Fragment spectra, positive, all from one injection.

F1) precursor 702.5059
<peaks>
    95.085/5 = C7H11+
    121.102/4
    280.264/84 = C18H34NO+
    294.280/100 = C19H36NO+
    311.259/62 = C19H35O3+
    325.274/36 = C20H37O3+
</peaks>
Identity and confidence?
Tentatively CCCCCCC=CCCCCCCCC(=O)OCC(O)COP(=O)(O)OCCNC(=O)CCCCCCCC=CCCCCCCC or a related isomer (C38H72NO8P, [M+H]+). Class: Glycerophospholipids. (p = 0.52). RT 19.4 min.
Chance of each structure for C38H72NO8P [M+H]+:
  CCCCCCC=CCCCCCCCC(=O)OCC(O)COP(=O)(O)OCCNC(=O)CCCCCCCC=CCCCCCCC: 0.36
  CCCCCCC=CCCCCCCCC(=O)NCCOP(=O)(O)OCC(O)COC(=O)CCCCCCCC=CCCCCCCC: 0.23
  not listed: 0.41

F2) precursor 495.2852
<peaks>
    79.053/5 = C6H7+
    107.049/11 = C7H7O+
    109.102/9 = C8H13+
    122.060/8 = C7H8NO+
    133.064/5 = C9H9O+
    140.071/11 = C7H10NO2+
    147.117/11 = C11H15+
    183.077/16 = C8H11N2O3+
    229.159/11 = C16H21O+
    275.103/14 = C14H15N2O4+
    477.276/48 = C29H37N2O4+ (H2O lost)
    495.286/100 = C29H39N2O5+ (precursor)
</peaks>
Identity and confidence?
Likely formula C29H38N2O5 ([M+H]+, ion C29H39N2O5+). (p = 0.84). RT 16.5 min.
Chance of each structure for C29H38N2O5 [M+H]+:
  Ikarugamycin epoxide, CCC1C(C)CC2C3CC4C=CC(O)=C5C(=O)NC(CCCNC(=O)C=CCC4C3C3OC3C12)C5=O: 0.10
  Xanthobaccin C, CCC1CC2CC3C4CC=CC(=O)NCCCC5NC(=O)C(=C5O)C(=O)C=CC4CC(=O)C3C2C1C: 0.10
  not listed: 0.80

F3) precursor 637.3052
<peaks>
    83.049/6 = C5H7O+
    147.117/21 = C11H15+
    163.015/3 = C5H8O4P+
    239.047/12 = C11H12O4P+
    337.024/64
    393.087/45 = C15H23O8P2+
    525.182/16 = C25H35O8P2+ (C8H16 lost)
    581.244/25 = C29H43O8P2+ (C4H8 lost)
    637.305/100 = C33H51O8P2+ (precursor)
</peaks>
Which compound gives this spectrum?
[M+H]+ of C33H50O8P2; best candidate, uncertain: CC(C)(C)c1ccc(OP2(=O)OCC3(CO2)COP(=O)(Oc2ccc(C(C)(C)C)cc2C(C)(C)C)OC3)c(C(C)(C)C)c1. (p = 0.63). RT 16.7 min.
Chance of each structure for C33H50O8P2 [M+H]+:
  CC(C)(C)c1ccc(OP2(=O)OCC3(CO2)COP(=O)(Oc2ccc(C(C)(C)C)cc2C(C)(C)C)OC3)c(C(C)(C)C)c1: 0.63
  not listed: 0.37

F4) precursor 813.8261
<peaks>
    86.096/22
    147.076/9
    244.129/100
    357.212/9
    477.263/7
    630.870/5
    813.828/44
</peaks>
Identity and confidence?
By mass alone: 147.076 C5H11N2O3+, 86.096 C5H12N+. Often a marker: 86.096 (leucine or isoleucine immonium); isomers are possible. No formula scored well. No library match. RT 15.8 min.

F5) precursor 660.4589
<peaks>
    252.232/43 = C16H30NO+
    266.247/100 = C17H32NO+
    280.263/98 = C18H34NO+
    297.243/5 = C18H33O3+
</peaks>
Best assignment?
Tentatively CCCCC=CCCCCCCCC(=O)OCC(O)COP(=O)(O)OCCNC(=O)CCCCCCCC=CCCCCCC or a related isomer (C35H66NO8P, [M+H]+). (p = 0.51). RT 17.7 min.
Chance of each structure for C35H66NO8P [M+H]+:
  CCCCCC=CCCCCCCCC(=O)NCCOP(=O)(O)OCC(O)COC(=O)CCCCCCCC=CCCCCC: 0.30
  CCCCC=CCCCCCCCC(=O)OCC(O)COP(=O)(O)OCCNC(=O)CCCCCCCC=CCCCCCC: 0.06
  not listed: 0.64

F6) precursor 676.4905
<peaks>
    254.248/8 = C16H32NO+
    268.263/100 = C17H34NO+
    280.263/17 = C18H34NO+
    282.279/31 = C18H36NO+
    283.282/5
    294.279/7 = C19H36NO+
    297.243/9 = C18H33O3+
    299.257/4 = C18H35O3+
    308.294/4 = C20H38NO+
    311.258/17 = C19H35O3+
</peaks>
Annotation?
Probably PE 31:1, C36H70NO8P, as [M+H]+. (p = 0.84). RT 19.3 min.

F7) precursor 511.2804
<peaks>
    81.070/13 = C6H9+
    95.085/12 = C7H11+
    97.101/13 = C7H13+
    107.086/8 = C8H11+
    109.100/14 = C8H13+
    121.101/22 = C9H13+
    123.117/11 = C9H15+
    126.019/9 = C5H4NO3+
    135.117/15 = C10H15+
    138.055/8 = C7H8NO2+
    149.133/10 = C11H17+
    164.034/14 = C8H6NO3+
    219.211/27 = C16H27+
    237.221/100 = C16H29O+
    255.232/49 = C16H31O2+
    475.258/11 = C29H35N2O4+ (2 H2O lost)
    493.269/36 = C29H37N2O5+ (H2O lost)
    511.279/59 = C29H39N2O6+ (precursor)
</peaks>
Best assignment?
Tentative composition C29H39N2O6+. (p = 0.50). RT 15.6 min.

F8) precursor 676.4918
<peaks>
    254.248/8 = C16H32NO+
    268.264/100 = C17H34NO+
    280.264/18 = C18H34NO+
    282.279/29 = C18H36NO+
    283.284/5
    294.280/8 = C19H36NO+
    297.243/8 = C18H33O3+
    299.258/5 = C18H35O3+
    308.295/4 = C20H38NO+
    311.258/20 = C19H35O3+
</peaks>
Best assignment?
Probably PE 31:1, C36H70NO8P, as [M+H]+. (p = 0.84). RT 19.3 min.

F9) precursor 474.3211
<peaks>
    79.054/30 = C6H7+
    93.070/13 = C7H9+
    107.049/13 = C7H7O+
    121.101/25 = C9H13+
    131.049/10 = C9H7O+
    133.101/7 = C10H13+
    139.113/4
    145.064/14 = C10H9O+
    154.062/7
    173.096/37 = C12H13O+
    182.056/6
    189.163/5 = C14H21+
    197.081/100 = C10H13O4+
    231.103/6 = C14H15O3+
    237.112/9 = C13H17O4+
    457.294/7 = C28H41O5+ (NH3 lost)
</peaks>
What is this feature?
Likely formula C28H40O5 ([M+NH4]+, ion C28H44NO5+). (p = 0.76). RT 16.2 min.

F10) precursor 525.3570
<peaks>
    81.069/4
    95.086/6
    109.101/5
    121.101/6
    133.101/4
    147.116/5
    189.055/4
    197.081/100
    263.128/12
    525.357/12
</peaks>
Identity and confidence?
Formula candidates: C33H49O5+ (100% of fragment height); C26H54O8P+ (100% of fragment height). If right, neutral C33H48O5, [M+H]+. Assuming C33H49O5+: fragment formulas: 263.128 C15H19O4+, 197.081 C10H13O4+, 147.116 C11H15+, 121.101 C9H13+, 109.101 C8H13+, 95.086 C7H11+, 81.069 C6H9+. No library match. RT 17.9 min.

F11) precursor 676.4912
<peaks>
    254.248/6 = C16H32NO+
    268.264/100 = C17H34NO+
    280.264/23 = C18H34NO+
    282.279/48 = C18H36NO+
    283.283/8
    294.279/8 = C19H36NO+
    297.243/4 = C18H33O3+
    308.295/3
    311.258/7 = C19H35O3+
</peaks>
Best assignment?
Probably PE 31:1, C36H70NO8P, as [M+H]+. (p = 0.84). RT 19.5 min.

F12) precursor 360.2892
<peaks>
    110.060/5 = C6H8NO+
    136.039/22 = C7H6NO2+
    150.054/6 = C8H8NO2+
    342.278/17 = C23H36NO+ (H2O lost)
    360.289/100 = C23H38NO2+ (precursor)
</peaks>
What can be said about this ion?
Likely formula C23H37NO2 ([M+H]+, ion C23H38NO2+). (p = 0.72). RT 16.4 min.

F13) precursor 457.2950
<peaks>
    81.070/7 = C6H9+
    95.085/8 = C7H11+
    107.086/7 = C8H11+
    121.101/14 = C9H13+
    149.132/4 = C11H17+
    169.085/4
    182.057/4
    189.163/3
    197.081/100 = C10H13O4+
    205.085/3
    219.100/3
    231.102/5 = C14H15O3+
    237.112/9 = C13H17O4+
    263.127/6 = C15H19O4+ (C13H22O lost)
    457.294/10 = C28H41O5+ (precursor)
</peaks>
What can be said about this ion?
Tentative composition C28H41O5+. Another ion of the same compound would help confirm this. (p = 0.75). RT 16.1 min.

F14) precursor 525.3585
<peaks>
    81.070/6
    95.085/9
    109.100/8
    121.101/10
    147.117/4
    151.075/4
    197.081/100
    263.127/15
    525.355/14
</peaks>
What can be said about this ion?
Formula candidates: C33H49O5+ (100% of fragment height). If right, neutral C33H48O5, [M+H]+. Assuming C33H49O5+: fragments: 263.127 C15H19O4+, 197.081 C10H13O4+, 147.117 C11H15+, 121.101 C9H13+, 109.100 C8H13+, 95.085 C7H11+, 81.070 C6H9+. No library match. RT 17.8 min.

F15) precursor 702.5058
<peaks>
    95.086/5 = C7H11+
    280.263/75 = C18H34NO+
    294.279/100 = C19H36NO+
    311.258/64 = C19H35O3+
    325.274/33 = C20H37O3+
</peaks>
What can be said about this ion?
Tentatively CCCCCCC=CCCCCCCCC(=O)OCC(O)COP(=O)(O)OCCNC(=O)CCCCCCCC=CCCCCCCC or a related isomer (C38H72NO8P, [M+H]+). (p = 0.52). RT 19.4 min.
Chance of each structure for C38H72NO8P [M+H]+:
  CCCCCCC=CCCCCCCCC(=O)OCC(O)COP(=O)(O)OCCNC(=O)CCCCCCCC=CCCCCCCC: 0.36
  CCCCCCC=CCCCCCCCC(=O)NCCOP(=O)(O)OCC(O)COC(=O)CCCCCCCC=CCCCCCCC: 0.23
  not listed: 0.41

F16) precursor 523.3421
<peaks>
    81.070/6 = C6H9+
    95.086/10 = C7H11+
    107.086/7 = C8H11+
    121.101/9 = C9H13+
    133.101/6 = C10H13+
    147.117/9 = C11H15+
    154.062/5
    159.117/5 = C12H15+
    173.133/4 = C13H17+
    197.081/100 = C10H13O4+
    201.164/3
    211.096/4
    237.112/7 = C13H17O4+
    523.341/13 = C33H47O5+ (precursor)
</peaks>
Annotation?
Tentative composition C33H47O5+. Another ion of the same compound would help confirm this. (p = 0.78). RT 15.7 min.

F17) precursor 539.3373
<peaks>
    93.069/6 = C7H9+
    105.070/6 = C8H9+
    113.096/14 = C7H13O+
    121.101/9 = C9H13+
    133.101/4 = C10H13+
    151.075/4
    161.132/8 = C12H17+
    197.081/100 = C10H13O4+
    231.101/5 = C14H15O3+
    237.111/5 = C13H17O4+
    539.337/21 = C33H47O6+ (precursor)
</peaks>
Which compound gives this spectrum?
Tentative composition C33H47O6+. (p = 0.51). RT 16.2 min.

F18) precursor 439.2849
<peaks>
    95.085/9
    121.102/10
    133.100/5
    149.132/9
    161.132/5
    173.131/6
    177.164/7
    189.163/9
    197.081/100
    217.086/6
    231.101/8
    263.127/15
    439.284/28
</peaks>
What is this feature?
Formula candidates: C28H39O4+ (94% of fragment height). If right, neutral C28H38O4, [M+H]+. Assuming C28H39O4+: fragment formulas: 263.127 C15H19O4+, 231.101 C14H15O3+, 217.086 C13H13O3+, 197.081 C10H13O4+, 189.163 C14H21+, 177.164 C13H21+, 161.132 C12H17+, 149.132 C11H17+, 133.100 C10H13+, 121.102 C9H13+, 95.085 C7H11+. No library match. RT 16.1 min.

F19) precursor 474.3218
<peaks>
    79.054/15 = C6H7+
    93.070/8 = C7H9+
    107.049/9 = C7H7O+
    109.100/7 = C8H13+
    121.101/22 = C9H13+
    133.100/5 = C10H13+
    145.065/10 = C10H9O+
    151.077/5
    158.072/6
    173.096/35 = C12H13O+
    181.086/4 = C10H13O3+
    197.081/100 = C10H13O4+
    231.101/6 = C14H15O3+
    237.113/8 = C13H17O4+
    263.128/7 = C15H19O4+
</peaks>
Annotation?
Likely formula C28H40O5 ([M+NH4]+, ion C28H44NO5+). (p = 0.76). RT 16.1 min.

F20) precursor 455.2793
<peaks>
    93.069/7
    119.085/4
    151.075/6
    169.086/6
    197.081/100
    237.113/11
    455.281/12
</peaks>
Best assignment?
Formula candidates: C28H39O5+ (100% of fragment height). If right, neutral C28H38O5, [M+H]+. Assuming C28H39O5+: peaks explained: 237.113 C13H17O4+, 197.081 C10H13O4+, 169.086 C9H13O3+, 151.075 C9H11O2+, 119.085 C9H11+, 93.069 C7H9+. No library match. RT 15.7 min.

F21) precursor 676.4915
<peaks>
    254.248/7 = C16H32NO+
    268.263/100 = C17H34NO+
    280.263/17 = C18H34NO+
    282.279/31 = C18H36NO+
    283.283/5
    294.279/7 = C19H36NO+
    297.242/8 = C18H33O3+
    299.258/4
    308.294/4
    311.258/14 = C19H35O3+
</peaks>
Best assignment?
Probably PE 31:1, C36H70NO8P, as [M+H]+. (p = 0.84). RT 19.3 min.

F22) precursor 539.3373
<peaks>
    81.069/5 = C6H9+
    93.070/9 = C7H9+
    105.070/8 = C8H9+
    113.096/20 = C7H13O+
    121.101/8 = C9H13+
    133.101/7 = C10H13+
    145.101/5 = C11H13+
    151.076/5 = C9H11O2+
    161.132/11 = C12H17+
    197.081/100 = C10H13O4+
    231.101/7 = C14H15O3+
    237.113/5 = C13H17O4+
    263.127/5 = C15H19O4+
    539.336/19 = C33H47O6+ (precursor)
</peaks>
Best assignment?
Tentative composition C33H47O6+. (p = 0.51). RT 16.3 min.

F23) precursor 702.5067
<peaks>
    83.085/4
    97.101/4
    280.263/82 = C18H34NO+
    294.279/100 = C19H36NO+
    311.258/65 = C19H35O3+
    325.274/37 = C20H37O3+
</peaks>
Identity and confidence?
Tentatively CCCCCCC=CCCCCCCCC(=O)OCC(O)COP(=O)(O)OCCNC(=O)CCCCCCCC=CCCCCCCC or a related isomer (C38H72NO8P, [M+H]+). Class: Glycerophospholipids. (p = 0.52). RT 19.4 min.
Chance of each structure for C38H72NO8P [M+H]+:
  CCCCCCC=CCCCCCCCC(=O)OCC(O)COP(=O)(O)OCCNC(=O)CCCCCCCC=CCCCCCCC: 0.36
  CCCCCCC=CCCCCCCCC(=O)NCCOP(=O)(O)OCC(O)COC(=O)CCCCCCCC=CCCCCCCC: 0.23
  not listed: 0.41

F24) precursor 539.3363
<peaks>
    81.069/5 = C6H9+
    105.070/5 = C8H9+
    113.096/17 = C7H13O+
    121.101/8 = C9H13+
    161.133/8 = C12H17+
    197.081/100 = C10H13O4+
    231.101/5 = C14H15O3+
    539.336/18 = C33H47O6+ (precursor)
</peaks>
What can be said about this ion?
Tentative composition C33H47O6+. (p = 0.51). RT 16.2 min.

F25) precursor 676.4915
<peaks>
    83.085/2
    254.248/8 = C16H32NO+
    268.263/100 = C17H34NO+
    280.263/21 = C18H34NO+
    282.279/25 = C18H36NO+
    283.282/5
    294.279/8 = C19H36NO+
    297.243/9 = C18H33O3+
    299.257/7 = C18H35O3+
    308.295/4
    311.258/32 = C19H35O3+
    338.342/4 = C22H44NO+
</peaks>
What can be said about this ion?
Probably PE 31:1, C36H70NO8P, as [M+H]+. (p = 0.83). RT 19.2 min.

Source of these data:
Organism: Pseudoalteromonas
Instrument: impact II
Extract: Lyophilized
Strain: Of7-H1
Medium: agar
Data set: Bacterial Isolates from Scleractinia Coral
